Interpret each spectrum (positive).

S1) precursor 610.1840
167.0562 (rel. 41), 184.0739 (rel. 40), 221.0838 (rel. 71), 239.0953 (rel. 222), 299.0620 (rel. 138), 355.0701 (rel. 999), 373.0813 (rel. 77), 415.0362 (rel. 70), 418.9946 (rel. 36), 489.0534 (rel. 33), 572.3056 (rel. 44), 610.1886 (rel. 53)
Likely siloxane background ion. RT = 20.1 min

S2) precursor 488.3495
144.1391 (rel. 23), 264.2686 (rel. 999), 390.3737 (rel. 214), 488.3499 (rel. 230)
Probably CerP 26:1;O2, C26H52NO6P, as [M+H-H2O]+. RT = 20.4 min.
Annotated peaks: 264.2686 C18H34N+; 390.3737 C26H48NO+; 488.3499 C26H51NO5P+ precursor

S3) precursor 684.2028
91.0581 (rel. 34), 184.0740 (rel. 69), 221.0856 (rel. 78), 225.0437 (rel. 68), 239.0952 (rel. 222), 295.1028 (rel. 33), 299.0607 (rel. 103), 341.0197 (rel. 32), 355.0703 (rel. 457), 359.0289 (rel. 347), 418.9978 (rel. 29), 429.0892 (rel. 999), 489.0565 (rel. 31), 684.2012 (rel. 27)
Likely siloxane background ion. RT = 20.3 min

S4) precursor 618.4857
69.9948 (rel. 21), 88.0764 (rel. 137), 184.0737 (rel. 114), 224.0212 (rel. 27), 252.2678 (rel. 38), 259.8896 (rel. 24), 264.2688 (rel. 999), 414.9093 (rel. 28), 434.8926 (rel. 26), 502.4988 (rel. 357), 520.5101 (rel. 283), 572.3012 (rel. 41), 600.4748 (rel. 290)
Probably CerP 34:1;O2, C34H68NO6P, as [M+H]+. RT = 20.4 min.
Annotated peaks: 88.0764 C4H10NO+; 264.2688 C18H34N+; 520.5101 C34H66NO2+; 600.4748 C34H67NO5P+

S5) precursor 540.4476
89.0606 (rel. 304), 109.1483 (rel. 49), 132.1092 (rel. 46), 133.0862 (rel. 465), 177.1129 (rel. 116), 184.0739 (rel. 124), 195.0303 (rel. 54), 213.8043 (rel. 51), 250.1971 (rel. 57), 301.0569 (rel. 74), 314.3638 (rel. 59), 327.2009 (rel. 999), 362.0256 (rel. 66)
[M+NH4]+ of C28H58O8; a weak lead is CCCCCCCCCCCCCCOCCOCCOCCOCCOCCOCCOCCO or something close to it. Likely class: Organooxygen compounds. RT = 20.2 min.
Annotated peaks: 327.2009 C14H31O8+
Structure candidates for C28H58O8 [M+NH4]+, most likely first: CCCCCCCCCCCCCCOCCOCCOCCOCCOCCOCCOCCO (0.57); something else (0.43)

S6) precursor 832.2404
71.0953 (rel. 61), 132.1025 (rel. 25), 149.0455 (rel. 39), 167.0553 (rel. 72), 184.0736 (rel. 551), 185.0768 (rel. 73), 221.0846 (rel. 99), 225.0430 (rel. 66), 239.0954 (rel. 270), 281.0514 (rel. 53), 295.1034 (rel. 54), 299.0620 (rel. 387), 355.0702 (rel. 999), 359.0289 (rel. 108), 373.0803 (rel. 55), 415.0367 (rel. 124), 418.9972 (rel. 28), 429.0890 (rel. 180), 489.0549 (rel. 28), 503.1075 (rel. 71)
Likely siloxane background ion. RT = 20.3 min

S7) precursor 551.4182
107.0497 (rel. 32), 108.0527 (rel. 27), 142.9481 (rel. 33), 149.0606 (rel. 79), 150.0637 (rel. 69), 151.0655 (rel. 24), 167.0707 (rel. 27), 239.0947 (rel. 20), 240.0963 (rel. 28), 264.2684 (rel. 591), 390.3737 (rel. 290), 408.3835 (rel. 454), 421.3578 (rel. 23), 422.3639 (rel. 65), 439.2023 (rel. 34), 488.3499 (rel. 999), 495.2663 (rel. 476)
Ion formula probably C28H60N2O6P+. RT = 20.3 min.
Annotated peaks: 149.0606 C9H9O2+; 264.2684 C18H34N+; 390.3737 C26H48NO+; 408.3835 C26H50NO2+; 422.3639 C26H48NO3+; 488.3499 C26H51NO5P+

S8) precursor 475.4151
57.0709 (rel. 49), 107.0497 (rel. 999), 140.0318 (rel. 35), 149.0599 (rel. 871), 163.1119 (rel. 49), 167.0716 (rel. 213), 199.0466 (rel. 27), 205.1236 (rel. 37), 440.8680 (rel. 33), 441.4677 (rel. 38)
[M+H]+ of C31H54O3; probably octadecyl 3-(3-tert-butyl-4-hydroxyphenyl)propanoate, CCCCCCCCCCCCCCCCCCOC(=O)CCc1ccc(O)c(C(C)(C)C)c1 or a near isomer. RT = 20.2 min.
Annotated peaks: 57.0709 C4H9+; 107.0497 C7H7O+; 149.0599 C9H9O2+; 163.1119 C11H15O+; 167.0716 C9H11O3+
Structure candidates for C31H54O3 [M+H]+, most likely first: octadecyl 3-(3-tert-butyl-4-hydroxyphenyl)propanoate, CCCCCCCCCCCCCCCCCCOC(=O)CCc1ccc(O)c(C(C)(C)C)c1 (0.71); tetradecyl 3-(3,5-ditert-butyl-4-hydroxyphenyl)propanoate, CCCCCCCCCCCCCCOC(=O)CCc1cc(C(C)(C)C)c(O)c(C(C)(C)C)c1 (0.04); something else (0.25)

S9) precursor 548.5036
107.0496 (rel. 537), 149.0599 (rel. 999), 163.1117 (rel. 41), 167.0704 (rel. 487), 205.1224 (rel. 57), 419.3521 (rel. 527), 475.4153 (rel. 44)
[M+NH4]+ of C35H62O3; probably Irganox 1076, CCCCCCCCCCCCCCCCCCOC(=O)CCc1cc(C(C)(C)C)c(O)c(C(C)(C)C)c1 or a near isomer. RT = 20.1 min.
Annotated peaks: 107.0496 C7H7O+; 149.0599 C9H9O2+; 163.1117 C11H15O+; 167.0704 C9H11O3+; 205.1224 C13H17O2+; 419.3521 C27H47O3+; 475.4153 C31H55O3+
Structure candidates for C35H62O3 [M+NH4]+, most likely first: Irganox 1076, CCCCCCCCCCCCCCCCCCOC(=O)CCc1cc(C(C)(C)C)c(O)c(C(C)(C)C)c1 (0.73); octadecyl 3-(2,3-ditert-butyl-4-hydroxyphenyl)propanoate, CCCCCCCCCCCCCCCCCCOC(=O)CCc1ccc(O)c(C(C)(C)C)c1C(C)(C)C (0.05); something else (0.22)

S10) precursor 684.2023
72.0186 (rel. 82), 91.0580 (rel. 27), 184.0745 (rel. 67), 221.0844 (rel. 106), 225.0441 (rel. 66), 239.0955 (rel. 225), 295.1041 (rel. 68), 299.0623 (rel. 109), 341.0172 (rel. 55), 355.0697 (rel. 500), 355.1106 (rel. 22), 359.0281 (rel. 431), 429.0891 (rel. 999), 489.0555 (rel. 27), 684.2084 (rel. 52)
Likely siloxane background ion. RT = 20.1 min

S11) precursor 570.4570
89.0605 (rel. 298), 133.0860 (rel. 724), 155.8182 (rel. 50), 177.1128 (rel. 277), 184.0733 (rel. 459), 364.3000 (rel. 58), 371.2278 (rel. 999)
Fragments with one fitting formula: 133.0860 C6H13O3+, 89.0605 C4H9O2+. Commonly read as 133.0860 (polyethylene glycol unit), 89.0605 (polyethylene glycol unit), though other structures fit. RT = 20.2 min

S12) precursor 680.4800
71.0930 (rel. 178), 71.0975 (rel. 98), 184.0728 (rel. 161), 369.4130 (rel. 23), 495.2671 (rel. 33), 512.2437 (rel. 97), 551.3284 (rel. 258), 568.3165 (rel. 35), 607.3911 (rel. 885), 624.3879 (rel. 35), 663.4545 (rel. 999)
[M+NH4]+ of C42H63O4P; best candidate, uncertain: Tris(2,4-di-tert-butylphenyl)phosphate, CC(C)(C)c1ccc(OP(=O)(Oc2ccc(C(C)(C)C)cc2C(C)(C)C)Oc2ccc(C(C)(C)C)cc2C(C)(C)C)c(C(C)(C)C)c1. A better scan would help confirm this. RT = 20.1 min.
Annotated peaks: 551.3284 C34H48O4P+; 607.3911 C38H56O4P+; 663.4545 C42H64O4P+
Structure candidates for C42H63O4P [M+NH4]+, most likely first: Tris(2,4-di-tert-butylphenyl)phosphate, CC(C)(C)c1ccc(OP(=O)(Oc2ccc(C(C)(C)C)cc2C(C)(C)C)Oc2ccc(C(C)(C)C)cc2C(C)(C)C)c(C(C)(C)C)c1 (0.66); something else (0.34)

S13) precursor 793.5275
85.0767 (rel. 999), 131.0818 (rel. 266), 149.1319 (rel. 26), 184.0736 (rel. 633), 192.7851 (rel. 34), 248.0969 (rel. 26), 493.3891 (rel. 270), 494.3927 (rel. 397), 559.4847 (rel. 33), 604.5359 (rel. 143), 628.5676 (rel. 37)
Fragments with one fitting formula: 131.0818 C5H11N2O2+, 85.0767 C4H9N2+. RT = 20.1 min

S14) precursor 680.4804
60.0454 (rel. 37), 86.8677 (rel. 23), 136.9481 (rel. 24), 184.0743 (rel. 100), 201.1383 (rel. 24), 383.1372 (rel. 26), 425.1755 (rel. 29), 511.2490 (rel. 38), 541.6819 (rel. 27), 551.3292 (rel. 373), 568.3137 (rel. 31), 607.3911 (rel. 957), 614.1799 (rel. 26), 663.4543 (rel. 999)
Ion formula probably C42H67NO4P+. Likely class: Organic phosphoric acids and derivatives. RT = 20.3 min.
Annotated peaks: 551.3292 C34H48O4P+; 607.3911 C38H56O4P+; 663.4543 C42H64O4P+
Structure candidates for C42H63O4P [M+NH4]+, most likely first: Tris(2,4-di-tert-butylphenyl)phosphate, CC(C)(C)c1ccc(OP(=O)(Oc2ccc(C(C)(C)C)cc2C(C)(C)C)Oc2ccc(C(C)(C)C)cc2C(C)(C)C)c(C(C)(C)C)c1 (0.31); something else (0.69)

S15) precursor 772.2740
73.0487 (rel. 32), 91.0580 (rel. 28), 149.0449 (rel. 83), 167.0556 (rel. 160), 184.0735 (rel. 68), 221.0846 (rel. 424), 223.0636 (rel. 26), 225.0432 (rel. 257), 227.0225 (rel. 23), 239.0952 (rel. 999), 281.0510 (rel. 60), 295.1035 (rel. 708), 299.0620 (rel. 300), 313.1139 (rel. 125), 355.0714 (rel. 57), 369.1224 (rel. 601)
Likely siloxane background ion. A better scan would help confirm this. RT = 20.3 min

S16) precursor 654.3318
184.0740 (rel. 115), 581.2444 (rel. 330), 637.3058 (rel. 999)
[M+NH4]+ of C33H50O8P2; best candidate, uncertain: CC(C)(C)c1ccc(OP2(=O)OCC3(CO2)COP(=O)(Oc2ccc(C(C)(C)C)cc2C(C)(C)C)OC3)c(C(C)(C)C)c1. A better scan would help confirm this. RT = 20.3 min.
Annotated peaks: 581.2444 C29H43O8P2+; 637.3058 C33H51O8P2+
Structure candidates for C33H50O8P2 [M+NH4]+, most likely first: CC(C)(C)c1ccc(OP2(=O)OCC3(CO2)COP(=O)(Oc2ccc(C(C)(C)C)cc2C(C)(C)C)OC3)c(C(C)(C)C)c1 (0.58); something else (0.42)

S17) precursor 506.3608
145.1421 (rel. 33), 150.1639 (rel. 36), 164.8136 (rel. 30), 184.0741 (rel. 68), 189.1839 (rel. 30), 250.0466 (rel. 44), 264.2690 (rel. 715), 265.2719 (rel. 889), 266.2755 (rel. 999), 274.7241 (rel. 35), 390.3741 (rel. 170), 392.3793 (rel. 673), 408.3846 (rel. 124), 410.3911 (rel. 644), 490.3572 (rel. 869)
Ion formula probably C26H53NO6P+. Much of the strong signal is not assigned to this ion. RT = 20.3 min

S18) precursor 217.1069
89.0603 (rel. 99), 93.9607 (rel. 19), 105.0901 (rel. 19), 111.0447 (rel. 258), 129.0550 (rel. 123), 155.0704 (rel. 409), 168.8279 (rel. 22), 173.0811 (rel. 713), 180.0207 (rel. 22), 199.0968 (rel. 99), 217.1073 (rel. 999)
[M+H]+ of C10H16O5; best candidate, uncertain: Lactone G (AA-DEG), O=C1CCCCC(=O)OCCOCCO1. A better scan would help confirm this. RT = 20.4 min.
Annotated peaks: 89.0603 C4H9O2+; 111.0447 C6H7O2+; 129.0550 C6H9O3+; 155.0704 C8H11O3+; 173.0811 C8H13O4+; 199.0968 C10H15O4+; 217.1073 C10H17O5+ precursor
Structure candidates for C10H16O5 [M+H]+, most likely first: Lactone G (AA-DEG), O=C1CCCCC(=O)OCCOCCO1 (0.58); something else (0.42)

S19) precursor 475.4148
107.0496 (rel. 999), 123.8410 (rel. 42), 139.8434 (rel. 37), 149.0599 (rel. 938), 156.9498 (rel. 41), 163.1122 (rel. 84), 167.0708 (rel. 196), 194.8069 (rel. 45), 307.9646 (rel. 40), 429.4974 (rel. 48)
[M+H]+ of C31H54O3; probably octadecyl 3-(3-tert-butyl-4-hydroxyphenyl)propanoate, CCCCCCCCCCCCCCCCCCOC(=O)CCc1ccc(O)c(C(C)(C)C)c1 or a near isomer. Likely class: Fatty Acyls. RT = 20.3 min.
Annotated peaks: 107.0496 C7H7O+; 149.0599 C9H9O2+; 163.1122 C11H15O+; 167.0708 C9H11O3+
Structure candidates for C31H54O3 [M+H]+, most likely first: octadecyl 3-(3-tert-butyl-4-hydroxyphenyl)propanoate, CCCCCCCCCCCCCCCCCCOC(=O)CCc1ccc(O)c(C(C)(C)C)c1 (0.70); tetradecyl 3-(3,5-ditert-butyl-4-hydroxyphenyl)propanoate, CCCCCCCCCCCCCCOC(=O)CCc1cc(C(C)(C)C)c(O)c(C(C)(C)C)c1 (0.04); something else (0.26)

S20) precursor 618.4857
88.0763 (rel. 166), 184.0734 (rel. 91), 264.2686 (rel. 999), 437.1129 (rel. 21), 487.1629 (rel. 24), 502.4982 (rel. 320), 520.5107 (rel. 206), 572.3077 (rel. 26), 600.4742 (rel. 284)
Probably CerP 34:1;O2, C34H68NO6P, as [M+H]+. RT = 20.1 min.
Annotated peaks: 88.0763 C4H10NO+; 264.2686 C18H34N+; 520.5107 C34H66NO2+

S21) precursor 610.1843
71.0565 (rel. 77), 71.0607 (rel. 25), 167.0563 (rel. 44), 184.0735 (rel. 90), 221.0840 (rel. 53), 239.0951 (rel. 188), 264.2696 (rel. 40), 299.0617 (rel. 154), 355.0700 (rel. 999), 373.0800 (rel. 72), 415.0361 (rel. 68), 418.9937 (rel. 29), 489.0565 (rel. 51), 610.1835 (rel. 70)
Likely siloxane background ion. RT = 20.3 min

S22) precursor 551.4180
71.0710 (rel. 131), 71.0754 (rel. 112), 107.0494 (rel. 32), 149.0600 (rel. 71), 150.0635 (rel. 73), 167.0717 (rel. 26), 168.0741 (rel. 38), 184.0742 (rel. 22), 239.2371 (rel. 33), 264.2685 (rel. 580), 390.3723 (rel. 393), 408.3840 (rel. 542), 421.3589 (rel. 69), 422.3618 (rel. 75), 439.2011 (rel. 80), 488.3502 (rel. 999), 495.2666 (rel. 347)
Ion formula probably C28H60N2O6P+. RT = 20.1 min.
Annotated peaks: 149.0600 C9H9O2+; 264.2685 C18H34N+; 408.3840 C26H50NO2+; 488.3502 C26H51NO5P+

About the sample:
Instrument: Q Exactive
Sample metadata: method: reverse phase LC, Q Exactive, positive mode; run type: standard; material: lipid standard mix
Project: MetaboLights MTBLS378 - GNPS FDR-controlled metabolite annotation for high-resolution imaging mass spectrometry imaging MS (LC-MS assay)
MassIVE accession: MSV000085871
